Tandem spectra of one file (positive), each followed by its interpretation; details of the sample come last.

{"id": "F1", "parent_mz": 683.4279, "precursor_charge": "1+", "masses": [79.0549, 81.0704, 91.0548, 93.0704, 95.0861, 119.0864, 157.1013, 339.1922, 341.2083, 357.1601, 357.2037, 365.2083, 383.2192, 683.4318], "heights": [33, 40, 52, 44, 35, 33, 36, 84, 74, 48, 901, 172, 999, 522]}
Best ion formula, uncertain: C42H60NaO6+. (p = 0.61). Observed at 667 s.
Assigned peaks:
m/z 91.0548 C7H7+
m/z 93.0704 C7H9+
m/z 341.2083 C20H30NaO3+
m/z 357.2037 C20H30NaO4+
m/z 365.2083 C22H30NaO3+
m/z 383.2192 C22H32NaO4+
m/z 683.4318 precursor

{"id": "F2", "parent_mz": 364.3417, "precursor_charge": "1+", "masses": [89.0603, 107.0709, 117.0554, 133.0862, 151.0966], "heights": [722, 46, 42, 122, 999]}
Tentatively 2-[2-(2-tetradecoxyethoxy)ethoxy]ethanol, CCCCCCCCCCCCCCOCCOCCOCCO or a related isomer (C20H42O4, [M+NH4]+). Class: Organooxygen compounds. (p = 0.60). Observed at 673 s.
Assigned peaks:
m/z 107.0709 C4H11O3+
m/z 117.0554 C5H9O3+
m/z 151.0966 C6H15O4+
Candidates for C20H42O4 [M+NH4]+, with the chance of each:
2-[2-(2-tetradecoxyethoxy)ethoxy]ethanol, CCCCCCCCCCCCCCOCCOCCOCCO, p=0.60
something else, p=0.40

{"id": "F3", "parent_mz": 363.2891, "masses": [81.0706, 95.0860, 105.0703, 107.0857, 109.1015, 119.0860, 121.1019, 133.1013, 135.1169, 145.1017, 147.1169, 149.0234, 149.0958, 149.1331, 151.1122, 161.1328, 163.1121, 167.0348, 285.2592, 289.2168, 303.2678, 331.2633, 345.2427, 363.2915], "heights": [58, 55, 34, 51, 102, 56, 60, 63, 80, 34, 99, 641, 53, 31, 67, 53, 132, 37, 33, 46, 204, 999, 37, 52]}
Likely formula C23H38O3 ([M+H]+, ion C23H39O3+). (p = 0.85). Observed at 678 s.
Assigned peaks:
m/z 81.0706 C6H9+
m/z 95.0860 C7H11+
m/z 107.0857 C8H11+
m/z 109.1015 C8H13+
m/z 119.0860 C9H11+
m/z 121.1019 C9H13+
m/z 133.1013 C10H13+
m/z 135.1169 C10H15+
m/z 147.1169 C11H15+
m/z 149.0958 C10H13O+
m/z 151.1122 C10H15O+
m/z 161.1328 C12H17+
m/z 163.1121 C11H15O+
m/z 289.2168 C19H29O2+ loss of C4H10O
m/z 331.2633 C22H35O2+ loss of CH4O
m/z 363.2915 precursor

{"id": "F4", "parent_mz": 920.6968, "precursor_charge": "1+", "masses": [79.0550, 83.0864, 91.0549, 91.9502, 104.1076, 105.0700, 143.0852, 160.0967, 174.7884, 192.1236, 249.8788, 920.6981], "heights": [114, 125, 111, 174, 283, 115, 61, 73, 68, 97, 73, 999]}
Low-mass fragments fit 160.0967 C7H14NO3+, 105.0700 C8H9+, 104.1076 C5H14NO+, 91.0549 C7H7+. Formula: undetermined. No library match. Observed at 682 s.

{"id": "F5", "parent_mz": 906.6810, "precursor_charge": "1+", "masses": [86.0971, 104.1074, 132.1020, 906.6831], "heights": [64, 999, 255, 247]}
Low-mass fragments fit 132.1020 C6H14NO2+, 104.1074 C5H14NO+, 86.0971 C5H12N+. Formula: undetermined. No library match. Observed at 687 s.

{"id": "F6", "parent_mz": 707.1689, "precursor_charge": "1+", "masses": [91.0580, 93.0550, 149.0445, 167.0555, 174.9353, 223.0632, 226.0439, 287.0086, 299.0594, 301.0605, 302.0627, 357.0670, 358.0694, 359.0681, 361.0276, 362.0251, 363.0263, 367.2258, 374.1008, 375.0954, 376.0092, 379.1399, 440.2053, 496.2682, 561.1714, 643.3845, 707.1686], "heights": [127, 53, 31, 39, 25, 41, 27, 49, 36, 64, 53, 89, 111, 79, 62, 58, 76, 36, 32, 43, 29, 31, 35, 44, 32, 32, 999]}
Low-mass fragments fit 149.0445 C5H9O5+, 93.0550 C3H9O3+. Formula: undetermined. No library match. Observed at 716 s.

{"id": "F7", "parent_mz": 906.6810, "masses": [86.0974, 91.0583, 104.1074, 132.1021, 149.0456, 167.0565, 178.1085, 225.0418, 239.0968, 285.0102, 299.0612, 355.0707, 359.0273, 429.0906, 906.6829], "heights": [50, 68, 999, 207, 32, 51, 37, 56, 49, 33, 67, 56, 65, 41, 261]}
Low-mass fragments fit 167.0565 C6H7N4O2+, 132.1021 C6H14NO2+, 104.1074 C5H14NO+. Formula: undetermined. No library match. Observed at 729 s.

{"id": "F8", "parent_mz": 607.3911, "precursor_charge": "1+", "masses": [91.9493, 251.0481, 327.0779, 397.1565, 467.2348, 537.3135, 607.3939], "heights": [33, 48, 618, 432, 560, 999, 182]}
Likely formula C38H55O4P ([M+H]+, ion C38H56O4P+). Class: Organic phosphoric acids and derivatives. (p = 0.87). Observed at 749 s.
Assigned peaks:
m/z 251.0481 C12H12O4P+
m/z 327.0779 C18H16O4P+
m/z 397.1565 C23H26O4P+
m/z 467.2348 C28H36O4P+
m/z 537.3135 C33H46O4P+ loss of C5H10
m/z 607.3939 precursor
Candidates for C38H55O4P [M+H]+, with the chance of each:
CCC(C)(C)c1ccc(OP(=O)(Oc2ccccc2)Oc2ccc(C(C)(C)CC)cc2C(C)(C)CC)c(C(C)(C)CC)c1 (in silico), p=0.10
CCC(C)(C)c1ccc(OP(=O)(Oc2ccc(C(C)(C)CC)cc2)Oc2ccc(C(C)(C)CC)cc2C(C)(C)CC)cc1 (in silico), p=0.06
something else, p=0.84

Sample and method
Study organism: Lingulodinium
Mass spectrometer: Q Exactive
Study design: Environmental metabolomics of seawater dissolved organic matter and sea spray aerosol collected during a spring dinoflagellate red tide at a coastal pier. Samples were taken on successive days to follow changes over the bloom.
Preparation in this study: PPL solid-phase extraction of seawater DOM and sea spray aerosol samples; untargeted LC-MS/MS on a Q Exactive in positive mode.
This injection: setting: coastal pier, red tide bloom; method: positive mode; material: seawater dissolved organic matter (PPL extracted)
Project: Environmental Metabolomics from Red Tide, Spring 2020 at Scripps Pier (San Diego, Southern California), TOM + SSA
